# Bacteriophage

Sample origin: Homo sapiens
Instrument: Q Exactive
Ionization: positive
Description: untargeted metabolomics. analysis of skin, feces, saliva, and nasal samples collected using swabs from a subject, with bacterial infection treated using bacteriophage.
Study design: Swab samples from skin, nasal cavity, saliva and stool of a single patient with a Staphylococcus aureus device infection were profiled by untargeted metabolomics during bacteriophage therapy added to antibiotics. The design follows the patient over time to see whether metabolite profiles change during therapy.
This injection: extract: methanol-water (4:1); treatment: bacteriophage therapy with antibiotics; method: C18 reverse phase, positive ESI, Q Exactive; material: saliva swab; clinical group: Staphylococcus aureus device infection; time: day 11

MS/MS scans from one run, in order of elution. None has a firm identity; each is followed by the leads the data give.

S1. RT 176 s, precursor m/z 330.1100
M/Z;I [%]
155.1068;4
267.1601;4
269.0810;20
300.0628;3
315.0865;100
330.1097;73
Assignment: Likely metal adduct ion.

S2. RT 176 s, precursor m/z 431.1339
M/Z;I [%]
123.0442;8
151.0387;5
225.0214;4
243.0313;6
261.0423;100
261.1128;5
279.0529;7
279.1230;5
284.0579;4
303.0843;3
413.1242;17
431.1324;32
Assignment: Composition C22H23O9+; not identified further. This scan alone may not settle the call. Much of the strong signal is not assigned to this ion.

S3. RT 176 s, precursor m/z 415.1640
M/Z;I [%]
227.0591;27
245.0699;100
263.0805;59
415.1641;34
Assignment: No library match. No formula scored well.

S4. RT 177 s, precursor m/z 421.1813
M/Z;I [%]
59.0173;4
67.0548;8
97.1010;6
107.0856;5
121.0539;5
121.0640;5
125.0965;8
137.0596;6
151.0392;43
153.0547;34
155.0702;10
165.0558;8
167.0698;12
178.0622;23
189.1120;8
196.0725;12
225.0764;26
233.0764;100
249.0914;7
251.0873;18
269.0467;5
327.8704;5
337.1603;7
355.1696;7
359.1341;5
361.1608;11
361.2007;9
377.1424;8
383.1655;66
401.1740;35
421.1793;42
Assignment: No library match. No formula scored well. Mass differences fit C2H4O2 to 361.1608. By mass alone: 155.0702 C8H11O3+, 153.0547 C8H9O3+, 125.0965 C8H13O+, 97.1010 C7H13+, 67.0548 C5H7+.

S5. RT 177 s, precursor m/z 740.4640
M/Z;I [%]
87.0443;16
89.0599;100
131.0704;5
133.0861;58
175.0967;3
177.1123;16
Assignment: [M+NH4]+ of C32H66O17, probably HO-PEG16-OH, OCCOCCOCCOCCOCCOCCOCCOCCOCCOCCOCCOCCOCCOCCOCCOCCO.
Peak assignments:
87.0443: C4H7O2+
89.0599: C4H9O2+ from *CCOCCO
131.0704: C6H11O3+
133.0861: C6H13O3+ from *CCOCCOCCO
177.1123: C8H17O4+ from *CCOCCOCCOCCO
Candidates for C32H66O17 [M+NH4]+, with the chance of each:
HO-PEG16-OH, OCCOCCOCCOCCOCCOCCOCCOCCOCCOCCOCCOCCOCCOCCOCCOCCO, p=0.84
not listed, p=0.16

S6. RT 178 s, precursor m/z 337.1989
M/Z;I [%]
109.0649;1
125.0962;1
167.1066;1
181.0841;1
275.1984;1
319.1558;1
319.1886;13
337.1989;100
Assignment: Tentative composition C17H30NaO5+.
Peak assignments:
109.0649: C7H9O+
125.0962: C8H13O+
167.1066: C10H15O2+
181.0841: C8H14NaO3+
275.1984: C16H28NaO2+ (loss of CH2O3)
319.1886: C17H28NaO4+ (loss of H2O)
337.1989: C17H30NaO5+ precursor

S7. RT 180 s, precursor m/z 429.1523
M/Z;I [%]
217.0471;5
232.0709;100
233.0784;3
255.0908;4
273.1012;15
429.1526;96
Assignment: [M+Na]+ of C21H26O8; best candidate, uncertain: COc1cc(C(O)C(CO)Oc2c(OC)cc(C=CCO)cc2OC)ccc1O.
Peak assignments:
217.0471: C10H10NaO4+
232.0709: C11H13NaO4+•
429.1526: C21H26NaO8+ precursor
Candidates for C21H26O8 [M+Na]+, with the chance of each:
COc1cc(C(O)C(CO)Oc2c(OC)cc(C=CCO)cc2OC)ccc1O, p=0.58
COc1ccc(C(O)C(CO)Oc2c(OC)cc(C=CCO)cc2OC)cc1O, p=0.04
not listed, p=0.38

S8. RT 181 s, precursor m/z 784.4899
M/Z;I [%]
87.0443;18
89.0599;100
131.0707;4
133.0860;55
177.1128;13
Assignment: [M+NH4]+ of C34H70O18, probably HO-PEG17-OH, OCCOCCOCCOCCOCCOCCOCCOCCOCCOCCOCCOCCOCCOCCOCCOCCOCCO.
Peak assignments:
87.0443: C4H7O2+
89.0599: C4H9O2+ from *CCOCCO
131.0707: C6H11O3+
133.0860: C6H13O3+ from *CCOCCOCCO
177.1128: C8H17O4+ from *CCOCCOCCOCCO
Candidates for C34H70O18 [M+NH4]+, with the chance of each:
HO-PEG17-OH, OCCOCCOCCOCCOCCOCCOCCOCCOCCOCCOCCOCCOCCOCCOCCOCCOCCO, p=0.87
not listed, p=0.13

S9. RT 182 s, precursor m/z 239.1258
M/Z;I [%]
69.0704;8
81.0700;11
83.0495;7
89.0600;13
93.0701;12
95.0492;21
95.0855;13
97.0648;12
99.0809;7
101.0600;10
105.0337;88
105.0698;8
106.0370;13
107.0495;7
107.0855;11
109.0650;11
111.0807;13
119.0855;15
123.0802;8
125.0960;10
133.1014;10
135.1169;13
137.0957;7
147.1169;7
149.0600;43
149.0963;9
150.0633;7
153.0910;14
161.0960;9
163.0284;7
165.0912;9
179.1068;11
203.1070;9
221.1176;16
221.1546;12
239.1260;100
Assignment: Tentative composition C11H20NaO4+. This spectrum alone may not be enough to confirm it.
Peak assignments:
69.0704: C5H9+
81.0700: C6H9+
83.0495: C5H7O+
89.0600: C4H9O2+
93.0701: C7H9+
95.0492: C6H7O+
95.0855: C7H11+
97.0648: C6H9O+
99.0809: C6H11O+
101.0600: C5H9O2+
105.0337: C7H5O+
105.0698: C8H9+
107.0495: C7H7O+
107.0855: C8H11+
109.0650: C7H9O+
111.0807: C7H11O+
119.0855: C9H11+
123.0802: C8H11O+
125.0960: C8H13O+
133.1014: C10H13+
135.1169: C10H15+
137.0957: C9H13O+
147.1169: C11H15+ (loss of H5NaO4)
149.0963: C10H13O+ (loss of CH7NaO3)
153.0910: C9H13O2+ (loss of C2H7NaO2)
161.0960: C11H13O+ (loss of H7NaO3)
165.0912: C10H13O2+ (loss of CH7NaO2)
179.1068: C11H15O2+ (loss of H5NaO2)
239.1260: C11H20NaO4+ precursor

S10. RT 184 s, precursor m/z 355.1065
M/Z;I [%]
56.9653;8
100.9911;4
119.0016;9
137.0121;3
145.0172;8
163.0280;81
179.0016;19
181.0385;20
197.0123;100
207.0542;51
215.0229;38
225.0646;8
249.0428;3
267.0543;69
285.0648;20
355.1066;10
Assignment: Likely metal adduct ion.

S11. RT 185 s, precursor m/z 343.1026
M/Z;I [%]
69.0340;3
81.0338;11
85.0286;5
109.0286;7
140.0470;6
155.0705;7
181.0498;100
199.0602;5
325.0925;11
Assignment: Tentatively COc1cc(C(=O)OCC2OC(O)C(O)C(O)C2O)cc(OC)c1O or a related isomer (C15H20O10, [M+H-H2O]+). Likely class: Tannins.
Peak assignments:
81.0338: C5H5O+
85.0286: C4H5O2+
109.0286: C6H5O2+
155.0705: C8H11O3+
181.0498: C9H9O4+
199.0602: C9H11O5+
325.0925: C15H17O8+ (loss of H2O)
Candidates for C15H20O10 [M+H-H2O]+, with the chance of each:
COc1cc(C(=O)OCC2OC(O)C(O)C(O)C2O)cc(OC)c1O, p=0.59
Benzoic acid + 1O, 2MeO, O-Hex, COc1cc(C(=O)OC2OC(CO)C(O)C(O)C2O)cc(OC)c1O, p=0.05
not listed, p=0.36

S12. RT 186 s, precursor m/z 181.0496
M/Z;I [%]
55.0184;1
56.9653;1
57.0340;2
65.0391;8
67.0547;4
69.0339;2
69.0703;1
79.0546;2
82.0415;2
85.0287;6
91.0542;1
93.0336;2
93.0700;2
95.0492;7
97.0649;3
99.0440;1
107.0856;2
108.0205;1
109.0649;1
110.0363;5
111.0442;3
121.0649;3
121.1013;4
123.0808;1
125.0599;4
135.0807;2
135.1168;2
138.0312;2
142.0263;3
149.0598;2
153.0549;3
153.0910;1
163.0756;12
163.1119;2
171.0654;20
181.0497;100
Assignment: [M+H-H2O]+ of C9H10O5; best candidate, uncertain: Syringic acid, COc1cc(C(=O)O)cc(OC)c1O.
Peak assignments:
55.0184: C3H3O+
57.0340: C3H5O+
65.0391: C5H5+
67.0547: C5H7+
69.0339: C4H5O+
79.0546: C6H7+
85.0287: C4H5O2+ (loss of C5H4O2)
91.0542: C7H7+ (loss of C2H2O4)
93.0336: C6H5O+ (loss of C3H4O3)
93.0700: C7H9+ (loss of C2O4)
95.0492: C6H7O+ (loss of C3H2O3)
97.0649: C6H9O+ (loss of C3O3)
99.0440: C5H7O2+ (loss of C4H2O2)
109.0649: C7H9O+ (loss of C2O3)
110.0363: C6H6O2+•
111.0442: C6H7O2+ (loss of C3H2O2)
125.0599: C7H9O2+ (loss of C2O2)
138.0312: C7H6O3+•
142.0263: C6H6O4+•
153.0549: C8H9O3+ (loss of CO)
181.0497: C9H9O4+ precursor
Candidates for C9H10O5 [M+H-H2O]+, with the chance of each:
Syringic acid, COc1cc(C(=O)O)cc(OC)c1O, p=0.56
3-Hydroxy-4,5-dimethoxybenzoic acid, COc1cc(C(=O)O)cc(O)c1OC, p=0.05
not listed, p=0.39

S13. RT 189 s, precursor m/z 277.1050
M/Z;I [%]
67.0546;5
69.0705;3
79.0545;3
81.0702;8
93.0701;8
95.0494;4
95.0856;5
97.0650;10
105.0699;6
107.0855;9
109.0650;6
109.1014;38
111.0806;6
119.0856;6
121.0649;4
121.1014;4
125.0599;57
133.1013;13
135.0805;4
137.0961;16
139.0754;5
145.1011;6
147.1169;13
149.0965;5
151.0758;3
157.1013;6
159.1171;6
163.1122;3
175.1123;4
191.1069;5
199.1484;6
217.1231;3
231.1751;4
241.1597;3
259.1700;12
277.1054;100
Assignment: Ion C13H18NaO5+, likely [M+Na]+ of C13H18O5; structure open.
Peak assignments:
67.0546: C5H7+
69.0705: C5H9+
79.0545: C6H7+
81.0702: C6H9+
93.0701: C7H9+
95.0494: C6H7O+
95.0856: C7H11+
97.0650: C6H9O+
105.0699: C8H9+
107.0855: C8H11+
109.0650: C7H9O+
109.1014: C8H13+
111.0806: C7H11O+
119.0856: C9H11+
121.0649: C8H9O+
121.1014: C9H13+
125.0599: C7H9O2+
133.1013: C10H13+
135.0805: C9H11O+
137.0961: C9H13O+
139.0754: C8H11O2+
145.1011: C11H13+
147.1169: C11H15+
149.0965: C10H13O+
151.0758: C9H11O2+
157.1013: C12H13+
159.1171: C12H15+
163.1122: C11H15O+
175.1123: C12H15O+
191.1069: C12H15O2+ (loss of CH3NaO3)
277.1054: C13H18NaO5+ precursor

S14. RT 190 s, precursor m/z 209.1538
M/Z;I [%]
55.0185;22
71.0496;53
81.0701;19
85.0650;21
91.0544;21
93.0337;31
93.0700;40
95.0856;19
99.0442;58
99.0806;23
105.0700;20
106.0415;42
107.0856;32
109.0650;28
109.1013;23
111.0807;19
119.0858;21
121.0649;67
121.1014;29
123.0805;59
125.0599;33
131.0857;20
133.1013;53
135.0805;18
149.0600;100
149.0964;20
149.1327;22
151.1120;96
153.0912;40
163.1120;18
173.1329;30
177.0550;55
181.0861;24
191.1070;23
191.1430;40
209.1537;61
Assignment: Ion C13H21O2+, likely [M+H]+ of C13H20O2; structure open.
Peak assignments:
55.0185: C3H3O+
71.0496: C4H7O+
81.0701: C6H9+
85.0650: C5H9O+
91.0544: C7H7+
93.0337: C6H5O+
93.0700: C7H9+
95.0856: C7H11+
99.0442: C5H7O2+
99.0806: C6H11O+
105.0700: C8H9+
106.0415: C7H6O+•
107.0856: C8H11+
109.0650: C7H9O+
109.1013: C8H13+
111.0807: C7H11O+ (loss of C6H10O)
119.0858: C9H11+ (loss of C4H10O2)
121.0649: C8H9O+ (loss of C5H12O)
121.1014: C9H13+ (loss of C4H8O2)
123.0805: C8H11O+ (loss of C5H10O)
125.0599: C7H9O2+ (loss of C6H12)
131.0857: C10H11+ (loss of C3H10O2)
133.1013: C10H13+ (loss of C3H8O2)
135.0805: C9H11O+ (loss of C4H10O)
149.0964: C10H13O+ (loss of C3H8O)
149.1327: C11H17+ (loss of C2H4O2)
151.1120: C10H15O+ (loss of C3H6O)
153.0912: C9H13O2+ (loss of C4H8)
163.1120: C11H15O+ (loss of C2H6O)
173.1329: C13H17+ (loss of 2 H2O)
191.1430: C13H19O+ (loss of H2O)
209.1537: C13H21O2+ precursor

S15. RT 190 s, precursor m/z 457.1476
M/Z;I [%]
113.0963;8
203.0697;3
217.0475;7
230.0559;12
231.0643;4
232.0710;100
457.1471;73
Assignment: Ion C22H26NaO9+, likely [M+Na]+ of C22H26O9; structure open.
Peak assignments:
113.0963: C7H13O+
217.0475: C10H10NaO4+
230.0559: C11H11NaO4+•
232.0710: C11H13NaO4+•
457.1471: C22H26NaO9+ precursor
Candidates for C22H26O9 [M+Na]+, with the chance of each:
COc1cc(C(=O)C(CO)Oc2c(OC)cc(C=CCO)cc2OC)cc(OC)c1O (in silico), p=0.12
COc1cc(C(O)C(CO)Oc2c(OC)cc(C=CCO)cc2OC)cc2c1OCO2 (in silico), p=0.05
not listed, p=0.83

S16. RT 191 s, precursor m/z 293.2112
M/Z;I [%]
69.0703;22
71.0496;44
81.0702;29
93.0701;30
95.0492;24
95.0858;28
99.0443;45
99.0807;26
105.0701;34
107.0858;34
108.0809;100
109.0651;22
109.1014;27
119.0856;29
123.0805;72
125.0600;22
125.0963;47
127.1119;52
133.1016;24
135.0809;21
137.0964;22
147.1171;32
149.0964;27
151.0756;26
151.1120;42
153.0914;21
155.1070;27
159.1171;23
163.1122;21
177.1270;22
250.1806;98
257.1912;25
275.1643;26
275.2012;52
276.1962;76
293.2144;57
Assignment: Ion C18H29O3+, likely [M+H]+ of C18H28O3; structure open.
Peak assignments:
69.0703: C5H9+
71.0496: C4H7O+
81.0702: C6H9+
93.0701: C7H9+
95.0492: C6H7O+
95.0858: C7H11+
99.0443: C5H7O2+
99.0807: C6H11O+
105.0701: C8H9+
107.0858: C8H11+
109.0651: C7H9O+
109.1014: C8H13+
119.0856: C9H11+
123.0805: C8H11O+
125.0600: C7H9O2+
125.0963: C8H13O+
127.1119: C8H15O+
133.1016: C10H13+
135.0809: C9H11O+
137.0964: C9H13O+
147.1171: C11H15+
149.0964: C10H13O+
151.0756: C9H11O2+
151.1120: C10H15O+
153.0914: C9H13O2+
155.1070: C9H15O2+
159.1171: C12H15+
163.1122: C11H15O+
177.1270: C12H17O+
257.1912: C18H25O+ (loss of 2 H2O)
275.2012: C18H27O2+ (loss of H2O)
293.2144: C18H29O3+ precursor
